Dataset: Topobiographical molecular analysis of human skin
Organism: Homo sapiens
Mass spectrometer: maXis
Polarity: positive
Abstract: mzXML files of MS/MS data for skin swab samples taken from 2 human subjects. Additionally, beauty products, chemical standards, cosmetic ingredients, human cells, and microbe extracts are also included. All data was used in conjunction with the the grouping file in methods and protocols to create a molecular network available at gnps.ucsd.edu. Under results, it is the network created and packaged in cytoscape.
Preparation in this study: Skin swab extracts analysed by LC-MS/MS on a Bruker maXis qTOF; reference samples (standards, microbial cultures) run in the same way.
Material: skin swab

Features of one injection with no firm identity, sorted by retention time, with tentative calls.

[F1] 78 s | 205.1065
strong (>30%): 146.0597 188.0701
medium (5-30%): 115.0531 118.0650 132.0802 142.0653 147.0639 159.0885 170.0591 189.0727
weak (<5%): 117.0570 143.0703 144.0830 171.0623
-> Likely calcium adduct ion: CaC6H19N3O2+. A better scan would help confirm this. Confidence 0.65.

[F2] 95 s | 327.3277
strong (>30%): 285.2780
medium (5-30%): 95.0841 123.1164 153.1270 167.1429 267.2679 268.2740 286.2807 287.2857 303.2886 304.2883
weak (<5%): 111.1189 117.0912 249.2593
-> C21H43O2+; most likely C21H42O2 as [M+H]+. No structure assigned. Confidence 0.75.
Peaks: m/z 285.2780 C18H37O2+ (loss of C3H6) | m/z 267.2679 C18H35O+ (loss of C3H8O) | m/z 167.1429 C11H19O+ (loss of C10H24O) | m/z 153.1270 C10H17O+ (loss of C11H26O) | m/z 123.1164 C9H15+ | m/z 117.0912 C6H13O2+ | m/z 95.0841 C7H11+

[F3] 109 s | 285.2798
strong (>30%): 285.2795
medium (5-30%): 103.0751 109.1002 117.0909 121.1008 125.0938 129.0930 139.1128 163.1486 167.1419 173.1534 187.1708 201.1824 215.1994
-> Ion formula probably C18H37O2+.

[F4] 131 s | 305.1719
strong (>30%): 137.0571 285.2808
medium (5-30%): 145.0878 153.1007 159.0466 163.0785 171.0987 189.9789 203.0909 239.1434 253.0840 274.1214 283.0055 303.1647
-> Ion formula probably C18H25O4+. A better scan would help confirm this.

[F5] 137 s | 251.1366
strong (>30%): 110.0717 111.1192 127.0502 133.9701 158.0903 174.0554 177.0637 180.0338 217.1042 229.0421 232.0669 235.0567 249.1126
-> Ion formula probably C13H19N2O3+. A better scan would help confirm this.

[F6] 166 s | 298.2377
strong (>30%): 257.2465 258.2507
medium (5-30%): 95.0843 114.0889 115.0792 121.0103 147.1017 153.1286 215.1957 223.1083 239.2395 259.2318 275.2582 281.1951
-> Ion formula probably C17H32NO3+. Much of the strong signal is not assigned to this ion.

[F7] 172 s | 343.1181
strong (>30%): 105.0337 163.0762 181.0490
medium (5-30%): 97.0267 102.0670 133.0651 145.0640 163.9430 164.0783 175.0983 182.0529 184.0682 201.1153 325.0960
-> Ion formula probably C19H19O6+. Confidence 0.63.
Peaks: m/z 181.0490 C9H9O4+ (loss of C10H10O2) | m/z 163.0762 C10H11O2+ (loss of C9H8O4) | m/z 145.0640 C10H9O+ (loss of C9H10O5) | m/z 133.0651 C9H9O+ | m/z 105.0337 C7H5O+ | m/z 97.0267 C5H5O2+

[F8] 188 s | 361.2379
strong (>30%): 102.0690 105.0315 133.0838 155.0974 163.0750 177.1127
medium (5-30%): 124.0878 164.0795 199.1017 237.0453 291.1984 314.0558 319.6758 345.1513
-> Ion formula probably C22H33O4+.

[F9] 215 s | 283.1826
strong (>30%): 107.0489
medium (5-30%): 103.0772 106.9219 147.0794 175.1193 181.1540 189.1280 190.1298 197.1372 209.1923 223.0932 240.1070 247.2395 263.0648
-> Ion formula probably C18H23N2O+. A better scan would help confirm this. Confidence 0.76.
Peaks: m/z 189.1280 C13H17O+ (loss of C5H6N2) | m/z 147.0794 C10H11O+ (loss of C8H12N2) | m/z 107.0489 C7H7O+ (loss of C11H16N2)

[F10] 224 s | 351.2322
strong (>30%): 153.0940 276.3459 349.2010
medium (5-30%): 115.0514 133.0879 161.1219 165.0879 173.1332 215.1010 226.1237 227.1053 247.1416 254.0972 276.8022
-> Ion formula probably C22H32NaO2+. This ion alone may not settle the call.

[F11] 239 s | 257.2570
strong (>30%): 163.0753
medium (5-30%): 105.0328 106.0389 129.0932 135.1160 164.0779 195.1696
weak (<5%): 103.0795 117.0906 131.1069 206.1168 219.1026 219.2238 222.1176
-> Ion formula probably C15H33N2O+. A better scan would help confirm this. Much of the strong signal is not assigned to this ion.

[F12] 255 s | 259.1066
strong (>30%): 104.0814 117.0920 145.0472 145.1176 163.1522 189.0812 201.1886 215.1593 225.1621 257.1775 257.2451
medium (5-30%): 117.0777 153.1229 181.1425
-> Ion formula probably C12H16N2NaO3+. This ion alone may not settle the call.

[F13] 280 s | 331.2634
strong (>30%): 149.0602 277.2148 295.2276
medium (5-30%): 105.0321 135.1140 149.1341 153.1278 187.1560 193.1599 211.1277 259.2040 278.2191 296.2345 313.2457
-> Ion formula probably C22H35O2+. Confidence 0.87.
Peaks: m/z 277.2148 C18H29O2+ (loss of C4H6) | m/z 259.2040 C18H27O+ (loss of C4H8O) | m/z 153.1278 C10H17O+ (loss of C12H18O) | m/z 149.0602 C9H9O2+ (loss of C13H26) | m/z 105.0321 C7H5O+

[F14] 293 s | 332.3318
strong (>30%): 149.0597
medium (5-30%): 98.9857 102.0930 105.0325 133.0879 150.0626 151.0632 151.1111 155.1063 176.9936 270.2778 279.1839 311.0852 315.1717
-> Ion formula probably C23H42N+. A better scan would help confirm this.

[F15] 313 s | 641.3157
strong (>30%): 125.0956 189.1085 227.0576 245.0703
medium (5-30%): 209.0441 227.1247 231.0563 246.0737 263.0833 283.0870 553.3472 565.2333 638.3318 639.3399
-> Ion formula probably C30H50NaO13+. This ion alone may not settle the call.
